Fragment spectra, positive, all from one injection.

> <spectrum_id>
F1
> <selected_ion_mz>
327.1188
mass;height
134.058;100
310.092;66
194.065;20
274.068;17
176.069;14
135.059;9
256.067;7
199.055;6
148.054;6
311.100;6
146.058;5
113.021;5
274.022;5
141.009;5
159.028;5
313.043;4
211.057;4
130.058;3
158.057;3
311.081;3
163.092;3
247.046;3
Tentative composition C14H19N2O7+. This ion alone may not settle the call. Retention time: 1.1 min.

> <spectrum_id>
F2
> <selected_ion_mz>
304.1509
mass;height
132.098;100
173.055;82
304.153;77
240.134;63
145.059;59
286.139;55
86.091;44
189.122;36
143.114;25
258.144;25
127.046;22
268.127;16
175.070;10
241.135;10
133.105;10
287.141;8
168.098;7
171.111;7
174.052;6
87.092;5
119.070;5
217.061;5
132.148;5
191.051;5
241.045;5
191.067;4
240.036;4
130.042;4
Mass differences fit H2O to 286.139, CH2O2 to 258.144, CH2O2 + H2O to 240.134. Small ions: 173.055 C6H9N2O4+, 119.070 C5H11O3+, 87.092 C4H11N2+. Retention time: 1.3 min.

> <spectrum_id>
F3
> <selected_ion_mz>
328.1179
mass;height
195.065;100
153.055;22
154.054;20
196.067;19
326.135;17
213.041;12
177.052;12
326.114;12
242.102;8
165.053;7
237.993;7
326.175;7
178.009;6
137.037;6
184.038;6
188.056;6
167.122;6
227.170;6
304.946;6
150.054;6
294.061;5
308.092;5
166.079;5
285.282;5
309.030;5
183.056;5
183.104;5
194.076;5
Tentative composition C18H18NO5+. Retention time: 1.3 min.
Peak formulas, by exact mass: m/z 213.041 C12H7NO3+• | m/z 195.065 C10H11O4+ | m/z 184.038 C11H6NO2+ | m/z 153.055 C8H9O3+ | m/z 150.054 C8H8NO2+

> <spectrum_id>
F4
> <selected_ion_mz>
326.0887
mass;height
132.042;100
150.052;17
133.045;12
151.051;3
Tentative composition C14H16NO8+. Likely class: Organooxygen compounds. Retention time: 1.4 min.

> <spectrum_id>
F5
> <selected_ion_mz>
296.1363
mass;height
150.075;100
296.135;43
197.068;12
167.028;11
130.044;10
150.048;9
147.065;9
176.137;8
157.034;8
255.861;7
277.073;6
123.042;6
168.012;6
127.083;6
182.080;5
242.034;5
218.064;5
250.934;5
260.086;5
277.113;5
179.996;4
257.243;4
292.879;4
Unknown. Retention time: 1.5 min.

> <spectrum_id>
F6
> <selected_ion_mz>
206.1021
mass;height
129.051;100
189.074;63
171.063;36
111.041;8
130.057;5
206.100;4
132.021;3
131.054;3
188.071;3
Likely formula C8H12O5 ([M+NH4]+, ion C8H16NO5+). Much of the strong signal is not assigned to this ion. Retention time: 1.6 min.

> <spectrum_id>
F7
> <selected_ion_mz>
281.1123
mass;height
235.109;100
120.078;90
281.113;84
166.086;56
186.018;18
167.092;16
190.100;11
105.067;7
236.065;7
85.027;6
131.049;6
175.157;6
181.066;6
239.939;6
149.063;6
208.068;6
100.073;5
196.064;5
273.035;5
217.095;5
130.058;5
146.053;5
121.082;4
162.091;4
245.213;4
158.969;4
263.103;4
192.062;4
Likely formula C13H16N2O5 ([M+H]+, ion C13H17N2O5+). A better scan would help confirm this. Retention time: 1.7 min.
Ranked candidates for C13H16N2O5 [M+H]+: Asp-Phe, NC(CC(=O)O)C(=O)NC(Cc1ccccc1)C(=O)O: 0.16 | something else: 0.84
Peak formulas, by exact mass: m/z 281.113 C13H17N2O5+ precursor | m/z 263.103 C13H15N2O4+ | m/z 166.086 C9H12NO2+ | m/z 162.091 C10H12NO+ | m/z 131.049 C9H7O+

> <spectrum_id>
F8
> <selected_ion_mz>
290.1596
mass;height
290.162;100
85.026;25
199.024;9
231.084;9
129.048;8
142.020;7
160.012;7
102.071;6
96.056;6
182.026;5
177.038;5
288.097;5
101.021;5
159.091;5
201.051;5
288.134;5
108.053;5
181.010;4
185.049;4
Mass differences fit C3H9N to 231.084. Small ions: 159.091 C10H11N2+. Commonly read as 159.091 (tryptophan immonium), though other structures fit. Retention time: 1.8 min.

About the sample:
Organism or sample type: Homo sapiens
MS platform: maXis
Clinical group: healthy
Material: urine
Title: DrugMetabolism
